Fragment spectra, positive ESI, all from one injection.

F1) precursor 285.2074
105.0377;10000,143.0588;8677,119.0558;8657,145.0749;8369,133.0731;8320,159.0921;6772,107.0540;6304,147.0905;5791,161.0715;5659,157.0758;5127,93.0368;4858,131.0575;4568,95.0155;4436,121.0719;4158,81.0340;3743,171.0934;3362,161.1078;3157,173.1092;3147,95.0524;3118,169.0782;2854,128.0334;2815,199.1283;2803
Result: Low-mass fragments fit 161.1078 C10H13N2+, 81.0340 C5H5O+. Retention time: 5.5 min.

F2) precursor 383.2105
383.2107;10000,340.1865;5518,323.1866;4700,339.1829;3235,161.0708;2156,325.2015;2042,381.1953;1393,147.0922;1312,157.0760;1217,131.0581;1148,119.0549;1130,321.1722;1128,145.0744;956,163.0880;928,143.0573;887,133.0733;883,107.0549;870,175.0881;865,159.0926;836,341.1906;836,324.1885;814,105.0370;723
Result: No confident match or formula. Retention time: 5.5 min.

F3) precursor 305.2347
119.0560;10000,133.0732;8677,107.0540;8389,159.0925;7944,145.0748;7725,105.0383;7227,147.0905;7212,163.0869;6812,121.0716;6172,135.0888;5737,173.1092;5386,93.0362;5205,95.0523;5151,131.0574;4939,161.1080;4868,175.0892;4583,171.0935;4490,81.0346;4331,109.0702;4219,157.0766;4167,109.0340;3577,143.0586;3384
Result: No annotation. Retention time: 5.9 min.

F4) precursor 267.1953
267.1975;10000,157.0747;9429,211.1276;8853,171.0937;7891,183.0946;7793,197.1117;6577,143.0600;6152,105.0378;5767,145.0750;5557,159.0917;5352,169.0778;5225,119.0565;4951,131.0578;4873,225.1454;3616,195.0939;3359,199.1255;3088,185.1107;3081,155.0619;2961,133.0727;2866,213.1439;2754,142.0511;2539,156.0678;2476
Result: No annotation. Retention time: 5.8 min.

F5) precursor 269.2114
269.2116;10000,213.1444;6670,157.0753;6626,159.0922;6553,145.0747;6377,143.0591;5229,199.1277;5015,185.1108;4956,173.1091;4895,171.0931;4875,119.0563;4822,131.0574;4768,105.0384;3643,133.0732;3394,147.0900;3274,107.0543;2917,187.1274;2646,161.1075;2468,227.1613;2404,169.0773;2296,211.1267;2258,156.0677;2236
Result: Unassigned. Retention time: 5.3 min.

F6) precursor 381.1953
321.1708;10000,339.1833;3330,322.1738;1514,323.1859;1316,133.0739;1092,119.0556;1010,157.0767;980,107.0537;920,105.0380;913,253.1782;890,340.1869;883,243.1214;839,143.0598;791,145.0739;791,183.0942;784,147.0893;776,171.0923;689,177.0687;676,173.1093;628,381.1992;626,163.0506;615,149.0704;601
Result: Mass differences fit C2H2O to 339.1833. Retention time: 5.4 min.

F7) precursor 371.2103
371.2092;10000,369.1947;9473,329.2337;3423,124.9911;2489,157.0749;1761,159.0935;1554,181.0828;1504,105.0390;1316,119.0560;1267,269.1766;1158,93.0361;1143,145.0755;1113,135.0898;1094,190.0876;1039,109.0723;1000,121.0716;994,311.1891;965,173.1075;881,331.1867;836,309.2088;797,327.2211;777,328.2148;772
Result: Mass differences fit C2H4O2 to 311.1891. Low-mass fragments fit 145.0755 C9H9N2+. Retention time: 5.9 min.

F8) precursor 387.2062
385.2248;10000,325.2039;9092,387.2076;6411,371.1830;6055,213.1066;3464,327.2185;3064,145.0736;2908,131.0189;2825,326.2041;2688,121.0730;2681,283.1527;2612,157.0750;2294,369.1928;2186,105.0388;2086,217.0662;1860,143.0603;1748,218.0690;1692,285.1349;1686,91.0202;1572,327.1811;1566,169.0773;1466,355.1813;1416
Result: Not annotated. Retention time: 5.4 min.

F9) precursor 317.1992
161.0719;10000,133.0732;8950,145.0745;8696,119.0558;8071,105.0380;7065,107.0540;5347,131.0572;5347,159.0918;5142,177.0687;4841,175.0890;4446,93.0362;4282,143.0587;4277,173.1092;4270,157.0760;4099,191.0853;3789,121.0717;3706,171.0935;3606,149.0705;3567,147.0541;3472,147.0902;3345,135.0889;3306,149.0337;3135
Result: No annotation. Retention time: 5.5 min.

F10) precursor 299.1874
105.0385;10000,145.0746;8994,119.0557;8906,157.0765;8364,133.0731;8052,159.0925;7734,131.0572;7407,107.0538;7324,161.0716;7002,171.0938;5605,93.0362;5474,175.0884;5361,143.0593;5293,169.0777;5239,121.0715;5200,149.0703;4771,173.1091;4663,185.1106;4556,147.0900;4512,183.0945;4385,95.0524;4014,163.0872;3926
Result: No confident match or formula. Retention time: 5.5 min.

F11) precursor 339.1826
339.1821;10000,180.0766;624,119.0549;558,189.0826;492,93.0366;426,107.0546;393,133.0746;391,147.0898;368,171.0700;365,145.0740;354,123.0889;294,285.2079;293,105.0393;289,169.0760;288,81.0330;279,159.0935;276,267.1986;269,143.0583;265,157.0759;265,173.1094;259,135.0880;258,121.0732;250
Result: No confident match or formula. Retention time: 5.6 min.

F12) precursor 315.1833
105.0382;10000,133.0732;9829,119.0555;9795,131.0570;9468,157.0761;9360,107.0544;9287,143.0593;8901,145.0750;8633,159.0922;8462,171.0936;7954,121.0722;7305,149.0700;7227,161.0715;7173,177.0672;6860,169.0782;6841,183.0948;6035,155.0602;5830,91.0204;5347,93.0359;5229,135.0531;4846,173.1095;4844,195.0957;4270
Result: Not annotated. Retention time: 5.4 min.

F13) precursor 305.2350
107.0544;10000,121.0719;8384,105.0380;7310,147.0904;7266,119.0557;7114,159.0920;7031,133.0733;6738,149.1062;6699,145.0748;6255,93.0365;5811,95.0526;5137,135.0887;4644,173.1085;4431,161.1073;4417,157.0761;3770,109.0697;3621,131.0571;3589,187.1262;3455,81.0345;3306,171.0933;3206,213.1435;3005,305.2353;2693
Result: Low-mass fragments fit 161.1073 C10H13N2+. Retention time: 5.3 min.

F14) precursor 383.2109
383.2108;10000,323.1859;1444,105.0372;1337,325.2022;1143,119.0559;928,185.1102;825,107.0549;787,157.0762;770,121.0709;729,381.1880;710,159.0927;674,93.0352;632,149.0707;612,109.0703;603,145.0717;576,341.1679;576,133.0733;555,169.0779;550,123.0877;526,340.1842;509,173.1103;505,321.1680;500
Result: Unknown. Retention time: 5.8 min.

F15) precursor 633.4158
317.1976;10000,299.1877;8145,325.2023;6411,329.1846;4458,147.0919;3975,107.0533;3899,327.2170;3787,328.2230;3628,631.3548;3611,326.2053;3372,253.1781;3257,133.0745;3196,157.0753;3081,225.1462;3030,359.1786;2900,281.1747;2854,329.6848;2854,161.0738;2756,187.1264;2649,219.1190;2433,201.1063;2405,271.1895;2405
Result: The ion is C40H57O6+. This ion alone may not settle the call. Some main peaks are unassigned, so the spectrum may be mixed. Retention time: 5.5 min.

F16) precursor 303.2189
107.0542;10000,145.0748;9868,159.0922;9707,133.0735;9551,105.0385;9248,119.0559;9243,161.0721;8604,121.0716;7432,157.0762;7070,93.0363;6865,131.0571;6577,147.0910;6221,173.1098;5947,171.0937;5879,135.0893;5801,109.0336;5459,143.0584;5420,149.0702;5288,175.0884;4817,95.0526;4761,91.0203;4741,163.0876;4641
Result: No confident match or formula. Retention time: 5.5 min.

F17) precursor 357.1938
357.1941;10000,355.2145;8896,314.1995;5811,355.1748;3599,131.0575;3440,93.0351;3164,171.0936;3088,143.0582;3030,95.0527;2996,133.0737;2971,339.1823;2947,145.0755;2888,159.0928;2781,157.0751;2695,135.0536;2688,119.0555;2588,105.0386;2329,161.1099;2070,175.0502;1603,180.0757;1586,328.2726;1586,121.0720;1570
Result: Mass differences fit H2O to 339.1823. Low-mass fragments fit 145.0755 C9H9N2+. Retention time: 5.8 min.

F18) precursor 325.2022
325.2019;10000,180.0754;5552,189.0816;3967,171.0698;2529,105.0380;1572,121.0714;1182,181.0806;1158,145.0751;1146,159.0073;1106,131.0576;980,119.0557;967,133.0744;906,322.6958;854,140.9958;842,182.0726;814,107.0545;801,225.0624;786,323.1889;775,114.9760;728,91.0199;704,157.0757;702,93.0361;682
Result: No annotation. Retention time: 5.6 min.

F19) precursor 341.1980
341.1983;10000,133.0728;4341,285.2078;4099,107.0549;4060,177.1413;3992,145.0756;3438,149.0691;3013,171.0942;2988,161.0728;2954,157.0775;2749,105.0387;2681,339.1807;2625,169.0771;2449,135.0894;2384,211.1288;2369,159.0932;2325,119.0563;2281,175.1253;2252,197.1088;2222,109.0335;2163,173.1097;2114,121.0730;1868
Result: Low-mass fragments fit 145.0756 C9H9N2+. Retention time: 5.8 min.

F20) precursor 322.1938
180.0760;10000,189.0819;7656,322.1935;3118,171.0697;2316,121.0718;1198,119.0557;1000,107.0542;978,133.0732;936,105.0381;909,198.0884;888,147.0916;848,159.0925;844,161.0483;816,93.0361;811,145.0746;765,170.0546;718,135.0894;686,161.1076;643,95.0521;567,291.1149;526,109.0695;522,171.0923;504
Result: Low-mass fragments fit 161.1076 C10H13N2+. Retention time: 5.7 min.

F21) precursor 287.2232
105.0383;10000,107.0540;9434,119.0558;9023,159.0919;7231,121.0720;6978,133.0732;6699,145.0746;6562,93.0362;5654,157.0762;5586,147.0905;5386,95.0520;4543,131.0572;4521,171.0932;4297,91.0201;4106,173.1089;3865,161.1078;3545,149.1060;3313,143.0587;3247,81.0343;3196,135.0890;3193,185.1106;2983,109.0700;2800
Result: Low-mass fragments fit 161.1078 C10H13N2+. Retention time: 5.4 min.

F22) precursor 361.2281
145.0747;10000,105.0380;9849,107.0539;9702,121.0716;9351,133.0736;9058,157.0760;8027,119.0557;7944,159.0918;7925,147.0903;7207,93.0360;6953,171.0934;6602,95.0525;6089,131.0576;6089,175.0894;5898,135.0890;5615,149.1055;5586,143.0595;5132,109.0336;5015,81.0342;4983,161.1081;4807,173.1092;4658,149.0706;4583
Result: No annotation. Retention time: 5.8 min.

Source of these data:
Organism: Sarcophyton glaucum
MS platform: maXis
Preparation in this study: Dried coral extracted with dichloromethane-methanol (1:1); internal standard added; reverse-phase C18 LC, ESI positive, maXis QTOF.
This injection: method: C18 reverse phase, ESI positive, maXis; material: soft coral tissue, dried; extract: dichloromethane-methanol (1:1); genotype: clade D; latitude and longitude as deposited: 7.21 N, 134.38 E
Project: Sarcophyton coral samples from Palau
MassIVE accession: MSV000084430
